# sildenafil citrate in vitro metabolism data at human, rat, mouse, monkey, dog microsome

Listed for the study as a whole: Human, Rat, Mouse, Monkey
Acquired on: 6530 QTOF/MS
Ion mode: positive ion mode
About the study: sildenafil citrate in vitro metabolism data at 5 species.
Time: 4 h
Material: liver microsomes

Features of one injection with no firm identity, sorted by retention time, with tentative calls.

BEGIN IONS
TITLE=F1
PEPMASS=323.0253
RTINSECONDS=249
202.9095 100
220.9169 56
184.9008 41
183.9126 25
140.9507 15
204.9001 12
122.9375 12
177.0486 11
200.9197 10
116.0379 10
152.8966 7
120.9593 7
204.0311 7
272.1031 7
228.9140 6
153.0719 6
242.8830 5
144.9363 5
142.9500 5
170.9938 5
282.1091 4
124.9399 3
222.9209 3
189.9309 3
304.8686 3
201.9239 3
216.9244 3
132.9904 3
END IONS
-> Reads as inorganic or metal-containing ion.

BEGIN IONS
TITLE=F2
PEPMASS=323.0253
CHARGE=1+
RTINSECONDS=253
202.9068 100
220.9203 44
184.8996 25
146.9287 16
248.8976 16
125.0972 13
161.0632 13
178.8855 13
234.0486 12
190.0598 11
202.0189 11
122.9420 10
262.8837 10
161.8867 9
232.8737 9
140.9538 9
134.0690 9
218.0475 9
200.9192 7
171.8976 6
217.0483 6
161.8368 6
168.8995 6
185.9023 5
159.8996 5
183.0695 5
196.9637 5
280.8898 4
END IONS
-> Reads as inorganic or metal-containing ion.

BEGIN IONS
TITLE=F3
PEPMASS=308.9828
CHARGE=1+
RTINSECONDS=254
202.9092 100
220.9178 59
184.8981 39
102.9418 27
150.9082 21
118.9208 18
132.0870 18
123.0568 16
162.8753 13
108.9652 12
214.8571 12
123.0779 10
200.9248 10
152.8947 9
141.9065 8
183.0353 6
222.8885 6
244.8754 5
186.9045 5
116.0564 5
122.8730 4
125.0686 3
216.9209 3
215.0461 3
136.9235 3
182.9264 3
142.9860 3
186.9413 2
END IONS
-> Reads as inorganic or metal-containing ion.

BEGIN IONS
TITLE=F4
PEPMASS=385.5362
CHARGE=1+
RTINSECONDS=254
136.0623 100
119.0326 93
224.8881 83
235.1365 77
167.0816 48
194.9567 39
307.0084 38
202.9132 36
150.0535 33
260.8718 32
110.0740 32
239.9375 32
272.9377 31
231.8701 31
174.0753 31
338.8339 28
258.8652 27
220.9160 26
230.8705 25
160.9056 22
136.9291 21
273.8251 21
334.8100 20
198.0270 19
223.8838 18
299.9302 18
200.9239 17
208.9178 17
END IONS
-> Reads as inorganic or metal-containing ion.

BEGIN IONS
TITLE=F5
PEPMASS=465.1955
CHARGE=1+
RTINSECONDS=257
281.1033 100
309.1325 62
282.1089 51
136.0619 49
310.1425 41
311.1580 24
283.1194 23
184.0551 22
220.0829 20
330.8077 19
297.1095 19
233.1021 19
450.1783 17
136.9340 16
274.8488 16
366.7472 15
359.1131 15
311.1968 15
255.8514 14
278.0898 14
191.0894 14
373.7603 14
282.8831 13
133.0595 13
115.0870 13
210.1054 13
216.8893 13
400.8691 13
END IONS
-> Small ions: 136.0619 C5H6N5+, 115.0870 C5H11N2O+. Formula: undetermined. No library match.

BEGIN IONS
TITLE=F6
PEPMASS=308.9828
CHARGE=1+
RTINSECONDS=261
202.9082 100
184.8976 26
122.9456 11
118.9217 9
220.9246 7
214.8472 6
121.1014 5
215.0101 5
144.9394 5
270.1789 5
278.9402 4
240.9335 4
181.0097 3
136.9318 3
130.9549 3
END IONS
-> Reads as inorganic or metal-containing ion.

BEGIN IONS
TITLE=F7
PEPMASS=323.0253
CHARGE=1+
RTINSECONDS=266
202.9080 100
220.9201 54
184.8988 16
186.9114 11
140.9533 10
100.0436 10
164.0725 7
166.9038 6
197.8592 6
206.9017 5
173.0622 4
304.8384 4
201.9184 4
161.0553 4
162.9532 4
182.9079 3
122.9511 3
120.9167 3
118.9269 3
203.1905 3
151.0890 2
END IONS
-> Reads as inorganic or metal-containing ion.

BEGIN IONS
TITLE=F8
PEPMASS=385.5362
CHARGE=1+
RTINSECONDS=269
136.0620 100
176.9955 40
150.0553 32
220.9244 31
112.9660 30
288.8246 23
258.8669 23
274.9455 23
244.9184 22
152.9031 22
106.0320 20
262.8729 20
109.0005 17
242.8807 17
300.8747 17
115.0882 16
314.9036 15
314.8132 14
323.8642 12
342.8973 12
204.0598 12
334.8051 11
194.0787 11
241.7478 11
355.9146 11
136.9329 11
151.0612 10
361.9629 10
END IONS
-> Reads as inorganic or metal-containing ion.

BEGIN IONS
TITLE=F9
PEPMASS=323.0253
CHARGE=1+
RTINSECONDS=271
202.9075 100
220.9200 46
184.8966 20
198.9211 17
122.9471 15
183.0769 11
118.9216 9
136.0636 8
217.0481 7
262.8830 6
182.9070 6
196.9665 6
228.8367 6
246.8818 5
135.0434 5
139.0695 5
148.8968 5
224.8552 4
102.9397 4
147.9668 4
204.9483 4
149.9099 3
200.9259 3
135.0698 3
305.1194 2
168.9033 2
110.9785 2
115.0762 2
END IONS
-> Reads as inorganic or metal-containing ion.

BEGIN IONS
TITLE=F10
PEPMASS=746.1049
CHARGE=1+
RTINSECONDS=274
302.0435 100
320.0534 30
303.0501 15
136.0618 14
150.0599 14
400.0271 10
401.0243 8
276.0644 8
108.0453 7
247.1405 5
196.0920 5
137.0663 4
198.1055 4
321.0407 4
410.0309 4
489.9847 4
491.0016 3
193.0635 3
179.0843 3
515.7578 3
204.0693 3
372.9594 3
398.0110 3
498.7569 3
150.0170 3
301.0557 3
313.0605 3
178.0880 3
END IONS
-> Small ions: 136.0618 C5H6N5+, 108.0453 C6H6NO+. Formula: undetermined. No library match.

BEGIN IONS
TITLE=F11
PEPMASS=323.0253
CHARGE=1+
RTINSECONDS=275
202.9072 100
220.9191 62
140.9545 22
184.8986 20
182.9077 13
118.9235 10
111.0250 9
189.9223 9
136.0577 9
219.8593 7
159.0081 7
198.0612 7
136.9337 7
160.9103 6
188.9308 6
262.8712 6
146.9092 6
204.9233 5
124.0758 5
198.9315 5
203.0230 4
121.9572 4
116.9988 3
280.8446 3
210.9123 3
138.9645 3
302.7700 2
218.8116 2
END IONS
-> Reads as inorganic or metal-containing ion.

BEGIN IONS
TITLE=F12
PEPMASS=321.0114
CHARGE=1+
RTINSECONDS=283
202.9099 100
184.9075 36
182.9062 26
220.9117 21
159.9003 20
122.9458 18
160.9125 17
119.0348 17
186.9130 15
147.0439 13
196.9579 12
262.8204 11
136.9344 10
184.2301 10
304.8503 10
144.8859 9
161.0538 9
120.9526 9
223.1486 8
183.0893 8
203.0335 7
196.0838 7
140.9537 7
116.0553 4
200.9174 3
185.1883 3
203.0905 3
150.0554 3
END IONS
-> Reads as inorganic or metal-containing ion.

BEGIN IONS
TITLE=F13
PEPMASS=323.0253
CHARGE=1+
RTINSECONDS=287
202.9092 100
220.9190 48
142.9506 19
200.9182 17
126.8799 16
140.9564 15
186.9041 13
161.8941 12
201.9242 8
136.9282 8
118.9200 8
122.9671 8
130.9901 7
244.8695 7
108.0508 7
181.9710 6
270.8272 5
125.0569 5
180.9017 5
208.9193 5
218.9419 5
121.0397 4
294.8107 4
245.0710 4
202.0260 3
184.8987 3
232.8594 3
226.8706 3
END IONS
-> Reads as inorganic or metal-containing ion.

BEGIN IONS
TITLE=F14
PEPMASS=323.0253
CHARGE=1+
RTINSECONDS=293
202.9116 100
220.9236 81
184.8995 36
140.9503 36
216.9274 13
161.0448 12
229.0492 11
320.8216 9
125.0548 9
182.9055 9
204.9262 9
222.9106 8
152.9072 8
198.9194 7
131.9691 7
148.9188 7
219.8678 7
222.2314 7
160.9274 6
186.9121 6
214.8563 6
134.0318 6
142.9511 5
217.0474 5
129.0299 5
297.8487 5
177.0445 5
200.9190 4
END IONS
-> Reads as inorganic or metal-containing ion.

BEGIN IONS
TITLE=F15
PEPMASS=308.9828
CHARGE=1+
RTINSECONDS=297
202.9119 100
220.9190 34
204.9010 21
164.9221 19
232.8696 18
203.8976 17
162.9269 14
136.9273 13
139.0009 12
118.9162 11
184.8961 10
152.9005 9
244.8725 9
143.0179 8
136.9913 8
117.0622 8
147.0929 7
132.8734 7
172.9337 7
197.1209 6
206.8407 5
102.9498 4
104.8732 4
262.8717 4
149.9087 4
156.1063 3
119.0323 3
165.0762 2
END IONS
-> Reads as inorganic or metal-containing ion.
